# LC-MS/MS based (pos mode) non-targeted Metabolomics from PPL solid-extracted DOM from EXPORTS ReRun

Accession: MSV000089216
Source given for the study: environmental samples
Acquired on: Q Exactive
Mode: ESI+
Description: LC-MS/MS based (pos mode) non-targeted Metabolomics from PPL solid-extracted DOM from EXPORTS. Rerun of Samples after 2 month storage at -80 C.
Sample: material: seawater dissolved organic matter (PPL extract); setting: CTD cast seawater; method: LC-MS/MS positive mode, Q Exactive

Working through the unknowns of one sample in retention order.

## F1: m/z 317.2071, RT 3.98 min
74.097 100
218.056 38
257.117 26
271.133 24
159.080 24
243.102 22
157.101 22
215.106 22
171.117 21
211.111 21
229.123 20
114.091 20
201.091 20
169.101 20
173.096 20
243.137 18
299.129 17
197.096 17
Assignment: Low-mass fragments fit 114.091 C6H12NO+, 74.097 C4H12N+.

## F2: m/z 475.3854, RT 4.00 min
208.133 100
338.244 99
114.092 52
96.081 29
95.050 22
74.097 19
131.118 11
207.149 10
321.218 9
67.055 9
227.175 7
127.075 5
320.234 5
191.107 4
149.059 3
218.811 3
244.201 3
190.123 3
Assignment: Low-mass fragments fit 131.118 C6H15N2O+, 114.092 C6H12NO+, 96.081 C6H10N+, 95.050 C6H7O+, 74.097 C4H12N+, 67.055 C5H7+.

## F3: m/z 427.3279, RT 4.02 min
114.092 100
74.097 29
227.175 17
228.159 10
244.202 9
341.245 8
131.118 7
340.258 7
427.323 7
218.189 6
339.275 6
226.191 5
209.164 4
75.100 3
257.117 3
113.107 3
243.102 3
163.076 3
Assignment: Ion C22H43N4O4+, likely [M+H]+ of C22H42N4O4; structure open.
Fragment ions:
- m/z 74.097 C4H12N+
- m/z 114.092 C6H12NO+
- m/z 131.118 C6H15N2O+
- m/z 226.191 C12H24N3O+
- m/z 244.202 C12H26N3O2+
- m/z 341.245 C18H33N2O4+
Structure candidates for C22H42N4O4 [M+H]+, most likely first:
- 0.16 CCCC(=O)NCCCCCC(=O)NCCCCCC(=O)NCCCCCC(N)=O (in silico)
- 0.84 something else

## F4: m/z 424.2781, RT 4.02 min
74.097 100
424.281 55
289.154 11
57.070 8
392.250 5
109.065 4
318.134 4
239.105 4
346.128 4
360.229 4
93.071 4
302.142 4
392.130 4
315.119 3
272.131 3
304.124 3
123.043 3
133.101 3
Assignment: Low-mass fragments fit 74.097 C4H12N+, 57.070 C4H9+.

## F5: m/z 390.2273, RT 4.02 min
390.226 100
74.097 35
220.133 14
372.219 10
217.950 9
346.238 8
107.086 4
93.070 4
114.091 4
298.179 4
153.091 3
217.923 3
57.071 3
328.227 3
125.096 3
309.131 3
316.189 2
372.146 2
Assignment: Precursor loses H2O to 372.219, CO2 to 346.238. Formula candidates: C22H32NO5+, score 0.94. Under C22H32NO5+: assigned ions: 372.219 C22H30NO4+, 220.133 C13H18NO2+, 153.091 C9H13O2+, 125.096 C8H13O+, 114.091 C6H12NO+, 107.086 C8H11+, 93.070 C7H9+, 74.097 C4H12N+, 57.071 C4H9+.

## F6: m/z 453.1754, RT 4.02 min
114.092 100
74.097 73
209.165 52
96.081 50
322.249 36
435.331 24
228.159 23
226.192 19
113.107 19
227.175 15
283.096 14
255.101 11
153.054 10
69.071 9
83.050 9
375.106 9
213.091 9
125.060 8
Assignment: Best ion formula, uncertain: C22H29O10+. This ion alone may not settle the call. Much of the strong signal is not assigned to this ion.

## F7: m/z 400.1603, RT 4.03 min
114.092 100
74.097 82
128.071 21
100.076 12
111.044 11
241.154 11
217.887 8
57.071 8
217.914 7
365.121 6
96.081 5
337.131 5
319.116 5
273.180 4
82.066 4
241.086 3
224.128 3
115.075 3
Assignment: Best ion formula, uncertain: C18H26NO9+. This scan alone may not settle the call.
Fragment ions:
- m/z 57.071 C4H9+
- m/z 74.097 C4H12N+
- m/z 82.066 C5H8N+
- m/z 96.081 C6H10N+
- m/z 100.076 C5H10NO+
- m/z 111.044 C6H7O2+
- m/z 114.092 C6H12NO+
- m/z 128.071 C6H10NO2+

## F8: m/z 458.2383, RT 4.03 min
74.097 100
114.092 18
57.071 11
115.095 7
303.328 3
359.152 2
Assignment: Low-mass fragments fit 114.092 C6H12NO+, 74.097 C4H12N+, 57.071 C4H9+. Formula candidates: C22H36NO9+, score 0.81.

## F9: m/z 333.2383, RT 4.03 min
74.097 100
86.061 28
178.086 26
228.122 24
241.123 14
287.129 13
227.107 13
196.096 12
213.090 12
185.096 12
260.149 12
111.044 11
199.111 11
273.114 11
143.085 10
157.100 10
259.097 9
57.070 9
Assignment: Low-mass fragments fit 111.044 C6H7O2+, 86.061 C4H8NO+, 74.097 C4H12N+, 57.070 C4H9+. Formula candidates: C16H33N2O5+, score 0.16.

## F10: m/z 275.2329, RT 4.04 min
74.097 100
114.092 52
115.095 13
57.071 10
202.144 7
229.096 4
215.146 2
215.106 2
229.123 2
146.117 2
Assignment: Tentatively 6-(octanoylamino)hexanoic acid, CCCCCCCC(=O)NCCCCCC(=O)O or a related isomer (C14H27NO3, [M+NH4]+).
Fragment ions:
- m/z 57.071 C4H9+
- m/z 74.097 C4H12N+
- m/z 114.092 C6H12NO+
- m/z 202.144 C10H20NO3+
Structure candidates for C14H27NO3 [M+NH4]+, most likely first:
- 0.18 6-(octanoylamino)hexanoic acid, CCCCCCCC(=O)NCCCCCC(=O)O
- 0.04 7-(heptylamino)-7-oxoheptanoic acid, CCCCCCCNC(=O)CCCCCC(=O)O
- 0.78 something else

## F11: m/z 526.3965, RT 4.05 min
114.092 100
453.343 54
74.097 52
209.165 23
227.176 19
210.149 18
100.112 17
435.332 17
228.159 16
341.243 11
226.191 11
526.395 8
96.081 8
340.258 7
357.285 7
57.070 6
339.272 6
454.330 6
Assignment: Best ion formula, uncertain: C27H52N5O5+. This scan alone may not settle the call.
Fragment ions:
- m/z 57.070 C4H9+
- m/z 74.097 C4H12N+
- m/z 96.081 C6H10N+
- m/z 100.112 C6H14N+
- m/z 114.092 C6H12NO+
- m/z 209.165 C12H21N2O+
- m/z 210.149 C12H20NO2+
- m/z 226.191 C12H24N3O+
- m/z 227.176 C12H23N2O2+
- m/z 228.159 C12H22NO3+
- m/z 341.243 C16H31N5O3+•
- m/z 454.330 C24H44N3O5+
- m/z 526.395 C27H52N5O5+ (precursor)
Structure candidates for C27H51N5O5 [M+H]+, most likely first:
- 0.12 CCC(=O)NCCCCCC(=O)NCCCCCC(=O)NCCCCCC(=O)NCCCCCC(N)=O (in silico)
- 0.88 something else

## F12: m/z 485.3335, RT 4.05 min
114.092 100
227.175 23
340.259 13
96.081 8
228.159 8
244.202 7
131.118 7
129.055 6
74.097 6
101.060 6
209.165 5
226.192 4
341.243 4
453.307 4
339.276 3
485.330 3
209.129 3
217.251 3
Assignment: Ion C24H45N4O6+, likely [M+H]+ of C24H44N4O6; structure open. Likely class: Carboxylic acids and derivatives.
Fragment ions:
- m/z 74.097 C4H12N+
- m/z 96.081 C6H10N+
- m/z 101.060 C5H9O2+
- m/z 114.092 C6H12NO+
- m/z 129.055 C6H9O3+
- m/z 131.118 C6H15N2O+
- m/z 209.165 C12H21N2O+
- m/z 226.192 C12H24N3O+
- m/z 227.175 C12H23N2O2+
- m/z 244.202 C12H26N3O2+
- m/z 485.330 C24H45N4O6+ (precursor)

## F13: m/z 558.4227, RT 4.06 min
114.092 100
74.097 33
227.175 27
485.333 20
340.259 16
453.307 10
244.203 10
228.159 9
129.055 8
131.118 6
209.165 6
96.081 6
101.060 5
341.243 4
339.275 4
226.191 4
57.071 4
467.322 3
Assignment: Best ion formula, uncertain: C28H56N5O6+.
Fragment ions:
- m/z 57.071 C4H9+
- m/z 74.097 C4H12N+
- m/z 96.081 C6H10N+
- m/z 101.060 C5H9O2+
- m/z 114.092 C6H12NO+
- m/z 129.055 C6H9O3+
- m/z 131.118 C6H15N2O+
- m/z 209.165 C12H21N2O+
- m/z 226.191 C12H24N3O+
- m/z 227.175 C12H23N2O2+
- m/z 244.203 C12H26N3O2+
Structure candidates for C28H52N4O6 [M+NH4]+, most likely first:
- 0.13 CC(C)(C)OC(=O)CCCCC(=O)NCCCCCC(=O)NCCCCCC(=O)NCCCCCC(N)=O (in silico)
- 0.87 something else

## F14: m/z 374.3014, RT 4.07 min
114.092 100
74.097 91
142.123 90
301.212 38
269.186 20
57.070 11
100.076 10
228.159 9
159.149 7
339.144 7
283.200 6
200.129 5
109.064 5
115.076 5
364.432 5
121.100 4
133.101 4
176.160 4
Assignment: Low-mass fragments fit 142.123 C8H16NO+, 114.092 C6H12NO+, 100.076 C5H10NO+, 74.097 C4H12N+, 57.070 C4H9+. Formula candidates: C19H40N3O4+, score 0.12.

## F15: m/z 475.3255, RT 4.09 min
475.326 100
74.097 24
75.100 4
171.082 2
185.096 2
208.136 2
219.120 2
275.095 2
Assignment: Ion C24H44N4NaO4+, likely [M+Na]+ of C24H44N4O4; structure open. This ion alone may not settle the call.
Fragment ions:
- m/z 74.097 C4H12N+
- m/z 185.096 C13H13O+
- m/z 475.326 C24H44N4NaO4+ (precursor)

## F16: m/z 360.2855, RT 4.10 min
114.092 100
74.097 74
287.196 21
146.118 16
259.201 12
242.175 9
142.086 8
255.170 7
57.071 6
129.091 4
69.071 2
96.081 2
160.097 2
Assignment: Formula candidates: C18H38N3O4+, score 0.56. Top candidate: [M+H]+ of C18H37N3O4. Under C18H38N3O4+: fragments: 259.201 C13H27N2O3+, 146.118 C7H16NO2+, 142.086 C7H12NO2+, 114.092 C6H12NO+, 74.097 C4H12N+, 57.071 C4H9+.

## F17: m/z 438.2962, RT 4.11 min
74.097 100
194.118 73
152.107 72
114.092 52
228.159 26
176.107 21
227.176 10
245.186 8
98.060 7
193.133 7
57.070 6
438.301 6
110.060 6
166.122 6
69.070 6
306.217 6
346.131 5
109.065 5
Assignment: Ion C23H40N3O5+, likely [M+H]+ of C23H39N3O5; structure open.
Fragment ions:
- m/z 57.070 C4H9+
- m/z 69.070 C5H9+
- m/z 74.097 C4H12N+
- m/z 98.060 C5H8NO+
- m/z 109.065 C7H9O+
- m/z 110.060 C6H8NO+
- m/z 114.092 C6H12NO+
- m/z 152.107 C9H14NO+
- m/z 166.122 C10H16NO+
- m/z 176.107 C11H14NO+
- m/z 194.118 C11H16NO2+
- m/z 227.176 C12H23N2O2+
- m/z 245.186 C12H25N2O3+
- m/z 438.301 C23H40N3O5+ (precursor)

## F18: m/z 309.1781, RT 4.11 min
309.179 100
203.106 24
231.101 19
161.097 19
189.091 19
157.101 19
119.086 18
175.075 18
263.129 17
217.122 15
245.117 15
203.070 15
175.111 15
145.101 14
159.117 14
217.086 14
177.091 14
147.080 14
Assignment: Ion C14H26N2NaO4+, likely [M+Na]+ of C14H26N2O4; structure open. This ion alone may not settle the call.
Fragment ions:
- m/z 119.086 C9H11+
- m/z 147.080 C10H11O+
- m/z 157.101 C12H13+
- m/z 159.117 C12H15+
- m/z 161.097 C11H13O+
- m/z 175.075 C11H11O2+
- m/z 175.111 C12H15O+
- m/z 177.091 C11H13O2+
- m/z 189.091 C12H13O2+
- m/z 203.106 C13H15O2+
- m/z 309.179 C14H26N2NaO4+ (precursor)

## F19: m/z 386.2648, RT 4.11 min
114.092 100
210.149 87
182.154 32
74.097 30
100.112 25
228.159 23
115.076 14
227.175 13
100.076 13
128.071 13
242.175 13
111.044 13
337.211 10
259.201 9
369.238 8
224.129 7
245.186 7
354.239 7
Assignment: Ion C19H36N3O5+, likely [M+H]+ of C19H35N3O5; structure open.
Fragment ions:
- m/z 74.097 C4H12N+
- m/z 100.076 C5H10NO+
- m/z 100.112 C6H14N+
- m/z 111.044 C6H7O2+
- m/z 114.092 C6H12NO+
- m/z 115.076 C6H11O2+
- m/z 128.071 C6H10NO2+
- m/z 182.154 C11H20NO+
- m/z 210.149 C12H20NO2+
- m/z 224.129 C12H18NO3+
- m/z 227.175 C12H23N2O2+
- m/z 228.159 C12H22NO3+
- m/z 242.175 C13H24NO3+
- m/z 354.239 C18H32N3O4+

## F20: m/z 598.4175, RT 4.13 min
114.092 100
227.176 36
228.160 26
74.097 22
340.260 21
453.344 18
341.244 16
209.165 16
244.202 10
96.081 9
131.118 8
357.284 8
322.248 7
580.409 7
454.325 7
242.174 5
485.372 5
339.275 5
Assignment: Ion C30H56N5O7+, likely [M+H]+ of C30H55N5O7; structure open.
Fragment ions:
- m/z 74.097 C4H12N+
- m/z 96.081 C6H10N+
- m/z 114.092 C6H12NO+
- m/z 131.118 C6H15N2O+
- m/z 209.165 C12H21N2O+
- m/z 227.176 C12H23N2O2+
- m/z 228.160 C12H22NO3+
- m/z 244.202 C12H26N3O2+
- m/z 340.260 C18H34N3O3+
- m/z 341.244 C18H33N2O4+
- m/z 453.344 C24H45N4O4+
- m/z 454.325 C19H44N5O7+
- m/z 485.372 C25H49N4O5+
- m/z 580.409 C30H54N5O6+
Structure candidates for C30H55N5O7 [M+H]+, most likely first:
- 0.10 NC(=O)CCCCCNC(=O)CCCCCNC(=O)CCCCCNC(=O)CCCCCNC(=O)CCCCC(=O)O (in silico)
- 0.90 something else

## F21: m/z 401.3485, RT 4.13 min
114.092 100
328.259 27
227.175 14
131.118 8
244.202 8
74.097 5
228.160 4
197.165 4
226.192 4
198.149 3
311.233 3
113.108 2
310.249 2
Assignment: Low-mass fragments fit 131.118 C6H15N2O+, 114.092 C6H12NO+, 74.097 C4H12N+. Formula candidates: C21H45N4O3+, score 0.47.

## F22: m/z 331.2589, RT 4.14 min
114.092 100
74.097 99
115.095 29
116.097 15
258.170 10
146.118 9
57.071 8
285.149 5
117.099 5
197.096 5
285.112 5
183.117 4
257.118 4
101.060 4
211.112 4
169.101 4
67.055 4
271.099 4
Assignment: Best ion formula, uncertain: C17H35N2O4+.
Fragment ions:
- m/z 57.071 C4H9+
- m/z 74.097 C4H12N+
- m/z 101.060 C5H9O2+
- m/z 114.092 C6H12NO+
- m/z 146.118 C7H16NO2+

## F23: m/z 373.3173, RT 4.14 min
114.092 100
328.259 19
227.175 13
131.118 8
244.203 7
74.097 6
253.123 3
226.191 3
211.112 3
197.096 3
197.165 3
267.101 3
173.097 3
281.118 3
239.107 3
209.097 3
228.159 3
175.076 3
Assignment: Precursor loses C2H7N to 328.259. Low-mass fragments fit 131.118 C6H15N2O+, 114.092 C6H12NO+, 74.097 C4H12N+. Formula candidates: C19H41N4O3+, score 0.31.

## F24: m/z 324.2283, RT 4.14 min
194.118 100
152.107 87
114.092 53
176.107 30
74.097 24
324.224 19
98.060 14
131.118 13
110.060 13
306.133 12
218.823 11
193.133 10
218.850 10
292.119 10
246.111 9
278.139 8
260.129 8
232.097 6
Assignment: Ion C17H30N3O3+, likely [M+H]+ of C17H29N3O3; structure open.
Fragment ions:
- m/z 74.097 C4H12N+
- m/z 98.060 C5H8NO+
- m/z 110.060 C6H8NO+
- m/z 114.092 C6H12NO+
- m/z 131.118 C6H15N2O+
- m/z 152.107 C9H14NO+
- m/z 176.107 C11H14NO+
- m/z 194.118 C11H16NO2+

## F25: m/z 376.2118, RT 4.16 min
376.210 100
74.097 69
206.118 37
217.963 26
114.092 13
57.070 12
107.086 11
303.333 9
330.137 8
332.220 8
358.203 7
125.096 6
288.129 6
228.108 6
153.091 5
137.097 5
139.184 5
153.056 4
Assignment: Low-mass fragments fit 137.097 C9H13O+, 125.096 C8H13O+, 114.092 C6H12NO+, 107.086 C8H11+, 74.097 C4H12N+, 57.070 C4H9+.
